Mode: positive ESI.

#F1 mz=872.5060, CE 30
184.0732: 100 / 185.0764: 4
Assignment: Tentative composition C46H76NNaO11P+. This ion alone may not settle the call. The spectrum may be mixed. Retention time: 3.7 min.

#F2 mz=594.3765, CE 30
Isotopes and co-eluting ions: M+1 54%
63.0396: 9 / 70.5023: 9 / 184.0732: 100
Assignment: Tentatively the lipid PC 21:1;O (C29H56NO9P, [M+H]+). A better scan would help confirm this. Retention time: 3.7 min.
Assigned peaks: m/z 184.0732 C5H15NO4P+

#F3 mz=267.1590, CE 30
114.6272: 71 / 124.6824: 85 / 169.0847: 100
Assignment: Ion formula C15H23O4+; adduct and structure open. A better scan would help confirm this. Much of the strong signal is not assigned to this ion. The spectrum may be mixed. Retention time: 3.7 min.

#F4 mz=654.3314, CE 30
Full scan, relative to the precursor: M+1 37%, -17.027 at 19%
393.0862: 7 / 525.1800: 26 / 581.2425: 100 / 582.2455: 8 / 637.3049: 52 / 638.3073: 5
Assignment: [M+NH4]+ of C33H50O8P2; a weak lead is CC(C)(C)c1ccc(OP2(=O)OCC3(CO2)COP(=O)(Oc2ccc(C(C)(C)C)cc2C(C)(C)C)OC3)c(C(C)(C)C)c1 or something close to it. A better scan would help confirm this. Retention time: 3.7 min.
Assigned peaks: m/z 637.3049 C33H51O8P2+ loss of NH3; m/z 581.2425 C29H43O8P2+ loss of C4H11N; m/z 525.1800 C25H35O8P2+; m/z 393.0862 C15H23O8P2+
Ranked candidates for C33H50O8P2 [M+NH4]+: CC(C)(C)c1ccc(OP2(=O)OCC3(CO2)COP(=O)(Oc2ccc(C(C)(C)C)cc2C(C)(C)C)OC3)c(C(C)(C)C)c1 0.32; CC(C)(C)c1cccc(C(C)(C)C)c1OP1(=O)OCC2(CO1)COP(=O)(Oc1c(C(C)(C)C)cccc1C(C)(C)C)OC2 (in silico) 0.04; not listed 0.64

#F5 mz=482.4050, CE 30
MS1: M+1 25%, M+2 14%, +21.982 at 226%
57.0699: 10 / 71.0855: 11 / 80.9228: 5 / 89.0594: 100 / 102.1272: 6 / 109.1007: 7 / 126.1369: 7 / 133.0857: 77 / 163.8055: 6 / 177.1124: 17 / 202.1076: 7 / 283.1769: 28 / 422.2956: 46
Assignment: Likely formula C25H52O7 ([M+NH4]+, ion C25H56NO7+). Retention time: 3.7 min.
Assigned peaks: m/z 202.1076 C9H16NO4+; m/z 109.1007 C8H13+; m/z 71.0855 C5H11+; m/z 57.0699 C4H9+
Ranked candidates for C25H52O7 [M+NH4]+: CCCCCCCCCCCCCOCCOCCOCCOCCOCCOCCO 0.28; CCCCCCCCCCCC(C)OCCOCCOCCOCCOCCOCCO (in silico) 0.06; not listed 0.66

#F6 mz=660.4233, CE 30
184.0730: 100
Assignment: Tentatively the lipid PS O-28:3 (C34H62NO9P, [M+H]+). A better scan would help confirm this. The spectrum may be mixed. Retention time: 3.7 min.
Assigned peaks: m/z 184.0730 C5H15NO4P+

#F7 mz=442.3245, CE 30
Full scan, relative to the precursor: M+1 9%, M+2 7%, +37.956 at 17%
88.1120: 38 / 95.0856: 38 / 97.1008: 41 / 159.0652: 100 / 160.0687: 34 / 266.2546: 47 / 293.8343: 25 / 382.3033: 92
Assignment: Ion formula C25H45O6+; adduct and structure open. What was isolated is the M+1 isotope of that ion. Retention time: 3.7 min.

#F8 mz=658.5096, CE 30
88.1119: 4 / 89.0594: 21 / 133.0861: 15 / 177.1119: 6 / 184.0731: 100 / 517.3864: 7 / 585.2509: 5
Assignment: Fragments with one fitting formula: 133.0861 C6H13O3+, 89.0594 C4H9O2+. Commonly read as 133.0861 (polyethylene glycol unit), 89.0594 (polyethylene glycol unit), though other structures fit. The spectrum may be mixed. Retention time: 3.7 min.

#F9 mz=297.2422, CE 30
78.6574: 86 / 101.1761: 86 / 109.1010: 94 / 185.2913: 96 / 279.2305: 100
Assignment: Ion formula C18H33O3+; adduct and structure open. A better scan would help confirm this. Much of the strong signal is not assigned to this ion. The spectrum may be mixed. Retention time: 3.7 min.

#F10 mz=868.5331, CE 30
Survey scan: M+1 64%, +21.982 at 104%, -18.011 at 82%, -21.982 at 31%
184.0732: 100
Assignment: Tentative composition C46H79NO12P+. Retention time: 3.7 min.
Assigned peaks: m/z 184.0732 C5H15NO4P+

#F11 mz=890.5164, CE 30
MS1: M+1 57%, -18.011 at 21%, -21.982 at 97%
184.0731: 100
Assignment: Tentative composition C46H78NNaO12P+. This ion alone may not settle the call. Retention time: 3.7 min.

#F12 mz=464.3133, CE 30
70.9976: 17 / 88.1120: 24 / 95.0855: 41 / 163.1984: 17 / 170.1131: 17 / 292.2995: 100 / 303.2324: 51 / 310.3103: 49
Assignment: Likely the lipid LPE O-18:2 (C23H46NO6P, [M+H]+). The spectrum may be mixed. Retention time: 3.8 min.
Assigned peaks: m/z 310.3103 C20H40NO+; m/z 292.2995 C20H38N+; m/z 95.0855 C7H11+; m/z 88.1120 C5H14N+

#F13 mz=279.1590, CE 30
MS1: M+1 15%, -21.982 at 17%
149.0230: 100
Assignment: Ion formula C16H23O4+; adduct and structure open. A better scan would help confirm this. Retention time: 3.8 min.
Assigned peaks: m/z 149.0230 C8H5O3+
Ranked candidates for C16H22O4 [M+H]+: Diisobutyl phthalate, CC(C)COC(=O)c1ccccc1C(=O)OCC(C)C 0.23; Dibutyl phthalate, CCCCOC(=O)c1ccccc1C(=O)OCCCC 0.11; Octyl hydrogen phthalate, CCCCCCCCOC(=O)c1ccccc1C(=O)O 0.03; not listed 0.63

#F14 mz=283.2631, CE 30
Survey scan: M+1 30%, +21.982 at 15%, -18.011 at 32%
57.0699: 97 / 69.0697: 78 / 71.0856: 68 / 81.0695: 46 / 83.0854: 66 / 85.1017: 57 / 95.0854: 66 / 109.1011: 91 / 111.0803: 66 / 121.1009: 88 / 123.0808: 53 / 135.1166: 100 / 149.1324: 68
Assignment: Likely the lipid FA 18:1 (C18H34O2, [M+H]+). Retention time: 3.8 min.
Assigned peaks: m/z 149.1324 C11H17+; m/z 135.1166 C10H15+; m/z 123.0808 C8H11O+; m/z 121.1009 C9H13+; m/z 111.0803 C7H11O+; m/z 109.1011 C8H13+; m/z 95.0854 C7H11+; m/z 85.1017 C6H13+; m/z 83.0854 C6H11+; m/z 81.0695 C6H9+; m/z 71.0856 C5H11+; m/z 69.0697 C5H9+; m/z 57.0699 C4H9+

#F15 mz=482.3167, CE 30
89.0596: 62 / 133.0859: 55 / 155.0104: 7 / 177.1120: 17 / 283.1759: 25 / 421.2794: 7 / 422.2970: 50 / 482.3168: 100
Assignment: Likely formula C25H46O7 ([M+Na]+, ion C25H46NaO7+). What was isolated is the M+1 isotope of that ion. The spectrum may be mixed. Retention time: 3.8 min.

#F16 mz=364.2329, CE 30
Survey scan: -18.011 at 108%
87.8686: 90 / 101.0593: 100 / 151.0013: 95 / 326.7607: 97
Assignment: Tentative composition C17H34NO7+. A better scan would help confirm this. Retention time: 3.8 min.
Assigned peaks: m/z 101.0593 C5H9O2+

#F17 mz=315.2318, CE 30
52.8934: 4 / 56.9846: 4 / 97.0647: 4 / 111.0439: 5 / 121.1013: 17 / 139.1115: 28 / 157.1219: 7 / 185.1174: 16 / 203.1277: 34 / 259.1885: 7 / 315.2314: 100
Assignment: Tentative composition C21H31O2+. The spectrum may be mixed. Retention time: 3.8 min.

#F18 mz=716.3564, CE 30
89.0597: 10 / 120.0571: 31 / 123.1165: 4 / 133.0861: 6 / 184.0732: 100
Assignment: Fragments with one fitting formula: 133.0861 C6H13O3+, 89.0597 C4H9O2+. The spectrum may be mixed. Retention time: 3.8 min.

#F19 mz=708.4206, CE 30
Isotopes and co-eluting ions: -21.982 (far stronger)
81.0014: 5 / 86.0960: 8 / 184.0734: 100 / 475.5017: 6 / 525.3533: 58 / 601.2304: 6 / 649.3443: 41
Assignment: Tentative composition C36H64NNaO9P+. Retention time: 3.8 min.
Assigned peaks: m/z 86.0960 C5H12N+

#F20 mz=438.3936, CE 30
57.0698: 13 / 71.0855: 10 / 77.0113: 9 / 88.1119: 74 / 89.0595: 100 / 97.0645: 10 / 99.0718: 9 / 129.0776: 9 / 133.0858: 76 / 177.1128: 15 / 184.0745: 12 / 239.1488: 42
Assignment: Fragments with one fitting formula: 133.0858 C6H13O3+, 97.0645 C6H9O+, 89.0595 C4H9O2+, 88.1119 C5H14N+, 71.0855 C5H11+, 57.0698 C4H9+. Commonly read as 133.0858 (polyethylene glycol unit), 89.0595 (polyethylene glycol unit), though other structures fit. The spectrum may be mixed. Retention time: 3.8 min.

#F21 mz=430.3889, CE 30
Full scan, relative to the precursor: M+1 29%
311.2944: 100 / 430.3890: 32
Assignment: Tentative composition C25H52NO4+. Retention time: 3.8 min.
Assigned peaks: m/z 430.3890 C25H52NO4+ precursor; m/z 311.2944 C20H39O2+
Ranked candidates for C25H52NO4 [M]+: bis(2-hydroxyethyl)-methyl-(2-octadecanoyloxyethyl)azanium, CCCCCCCCCCCCCCCCCC(=O)OCC[N+](C)(CCO)CCO 0.21; not listed 0.79

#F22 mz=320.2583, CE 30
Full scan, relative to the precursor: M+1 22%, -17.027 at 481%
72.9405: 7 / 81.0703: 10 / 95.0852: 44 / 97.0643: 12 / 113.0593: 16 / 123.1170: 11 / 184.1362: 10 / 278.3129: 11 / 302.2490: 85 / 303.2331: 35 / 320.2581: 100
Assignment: Ion formula C20H34NO2+; adduct and structure open. This ion alone may not settle the call. Retention time: 3.8 min.

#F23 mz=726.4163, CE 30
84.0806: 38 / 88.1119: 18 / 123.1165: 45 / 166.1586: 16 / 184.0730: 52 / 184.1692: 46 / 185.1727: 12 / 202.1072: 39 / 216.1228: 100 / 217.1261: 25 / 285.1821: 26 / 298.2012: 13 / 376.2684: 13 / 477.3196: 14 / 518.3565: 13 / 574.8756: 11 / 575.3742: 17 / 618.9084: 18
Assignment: Fragments with one fitting formula: 166.1586 C11H20N+, 123.1165 C9H15+, 88.1119 C5H14N+, 84.0806 C5H10N+. Commonly read as 84.0806 (lysine or pipecolate immonium), though other structures fit. The spectrum may be mixed. Retention time: 3.8 min.

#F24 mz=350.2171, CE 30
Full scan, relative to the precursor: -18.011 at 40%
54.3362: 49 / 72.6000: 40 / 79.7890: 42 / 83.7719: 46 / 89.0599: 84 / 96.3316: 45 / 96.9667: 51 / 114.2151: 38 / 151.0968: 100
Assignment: Ion formula C16H32NO7+; adduct and structure open. Much of the strong signal is not assigned to this ion. Retention time: 3.8 min.

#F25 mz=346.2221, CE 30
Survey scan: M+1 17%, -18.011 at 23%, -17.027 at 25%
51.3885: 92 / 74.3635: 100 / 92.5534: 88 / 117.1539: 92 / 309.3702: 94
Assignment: Ion formula C17H32NO6+; adduct and structure open. A better scan would help confirm this. Much of the strong signal is not assigned to this ion. Retention time: 3.8 min.

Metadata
Instrument: Thermo Orbitrap ID-X Tribrid
Sample metadata: method: positive mode lipidomics, C18; run type: pooled QC; material: Worms; chromatography: Reversed phase; Thermo Accucore Vanquish C18+ UHPLC (100 x 2.1mm, 1.5um)
Data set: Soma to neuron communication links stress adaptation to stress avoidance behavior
